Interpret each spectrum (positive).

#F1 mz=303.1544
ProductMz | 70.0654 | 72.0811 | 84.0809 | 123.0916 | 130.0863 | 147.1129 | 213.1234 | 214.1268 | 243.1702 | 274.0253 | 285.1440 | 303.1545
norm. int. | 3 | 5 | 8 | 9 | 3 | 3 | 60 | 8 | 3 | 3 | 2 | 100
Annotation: Mass differences fit C6H12O6 to 123.0916. Small ions: 123.0916 C7H11N2+, 84.0809 C5H10N+, 72.0811 C4H10N+. Ranked ion formulas (unconfirmed): C13H23N2O6+ (78% of fragment height). If right, neutral C13H22N2O6, [M+H]+. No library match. It comes off at 0.3 min.

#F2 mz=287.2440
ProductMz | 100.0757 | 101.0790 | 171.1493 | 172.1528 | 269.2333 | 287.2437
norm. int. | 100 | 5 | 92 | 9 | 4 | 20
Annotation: [M+H]+ of C14H30N4O2, probably N1,N12-Diacetylspermine, CC(=O)NCCCNCCCCNCCCNC(C)=O. Class: Carboximidic acids and derivatives. It comes off at 0.3 min.
Candidates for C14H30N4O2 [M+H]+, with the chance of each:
- 0.73 N1,N12-Diacetylspermine, CC(=O)NCCCNCCCCNCCCNC(C)=O
- 0.27 not listed

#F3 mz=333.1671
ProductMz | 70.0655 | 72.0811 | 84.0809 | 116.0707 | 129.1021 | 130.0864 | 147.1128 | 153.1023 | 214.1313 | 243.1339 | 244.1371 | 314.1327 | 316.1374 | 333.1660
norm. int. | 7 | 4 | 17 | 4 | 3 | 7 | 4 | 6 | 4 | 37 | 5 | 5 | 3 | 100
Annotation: Small ions: 153.1023 C8H13N2O+, 147.1128 C6H15N2O2+, 130.0864 C6H12NO2+, 116.0707 C5H10NO2+, 84.0809 C5H10N+, 72.0811 C4H10N+, 70.0655 C4H8N+. Commonly read as 84.0809 (lysine or pipecolate immonium), 70.0655 (proline immonium), though other structures fit. Ranked ion formulas (unconfirmed): C14H25N2O7+ (87% of fragment height); C15H21N6O3+ (86% of fragment height). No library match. It comes off at 0.3 min.

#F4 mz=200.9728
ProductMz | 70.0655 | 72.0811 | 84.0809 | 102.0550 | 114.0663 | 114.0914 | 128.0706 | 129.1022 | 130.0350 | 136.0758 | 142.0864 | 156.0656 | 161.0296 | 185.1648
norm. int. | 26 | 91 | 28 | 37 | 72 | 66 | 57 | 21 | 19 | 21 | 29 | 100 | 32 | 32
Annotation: No formula scored well. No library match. It comes off at 0.3 min.

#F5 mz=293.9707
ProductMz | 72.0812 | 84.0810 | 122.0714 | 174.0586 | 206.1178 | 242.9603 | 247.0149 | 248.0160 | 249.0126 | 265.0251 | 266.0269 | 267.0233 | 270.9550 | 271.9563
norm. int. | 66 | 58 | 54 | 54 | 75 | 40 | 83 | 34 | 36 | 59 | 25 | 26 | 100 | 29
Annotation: Small ions: 84.0810 C5H10N+, 72.0812 C4H10N+. Commonly read as 84.0810 (lysine or pipecolate immonium), though other structures fit. No formula scored well. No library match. It comes off at 0.3 min.

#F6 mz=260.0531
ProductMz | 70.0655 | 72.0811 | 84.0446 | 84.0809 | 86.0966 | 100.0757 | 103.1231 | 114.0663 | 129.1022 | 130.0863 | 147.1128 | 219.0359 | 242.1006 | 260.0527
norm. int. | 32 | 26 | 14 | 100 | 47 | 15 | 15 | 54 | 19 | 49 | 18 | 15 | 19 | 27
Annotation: Ion formula probably C6H15NO8P+. This spectrum alone may not be enough to confirm it. It comes off at 0.3 min.
Candidates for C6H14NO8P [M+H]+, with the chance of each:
- 0.46 glycero-3-phosphoserine, NC(COP(=O)(O)OCC(O)CO)C(=O)O
- 0.54 not listed

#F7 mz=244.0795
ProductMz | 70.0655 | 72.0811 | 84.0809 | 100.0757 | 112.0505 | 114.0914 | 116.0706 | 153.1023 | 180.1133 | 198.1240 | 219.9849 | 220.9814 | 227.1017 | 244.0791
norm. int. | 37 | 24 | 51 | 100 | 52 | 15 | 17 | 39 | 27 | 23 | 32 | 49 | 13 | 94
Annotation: Ion formula probably C8H15NNaO6+. It comes off at 0.3 min.

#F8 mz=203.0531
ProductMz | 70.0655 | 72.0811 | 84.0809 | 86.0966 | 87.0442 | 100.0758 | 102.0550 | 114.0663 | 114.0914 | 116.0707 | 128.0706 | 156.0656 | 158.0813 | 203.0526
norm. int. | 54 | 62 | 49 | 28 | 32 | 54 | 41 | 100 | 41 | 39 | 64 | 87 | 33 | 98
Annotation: Small ions: 87.0442 C4H7O2+. No formula scored well. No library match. It comes off at 0.3 min.

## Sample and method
Sample origin: Mus musculus
MS platform: Q Exactive
Preparation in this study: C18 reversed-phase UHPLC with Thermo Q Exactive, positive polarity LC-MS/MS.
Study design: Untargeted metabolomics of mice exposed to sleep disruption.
Sample metadata: method: C18 reversed-phase UHPLC, positive mode, Q Exactive; treatment: sleep disruption (group not specified); strain: C57BL/6N
Dataset: ONR MouseStudy
Tags: Sleep disruption
MassIVE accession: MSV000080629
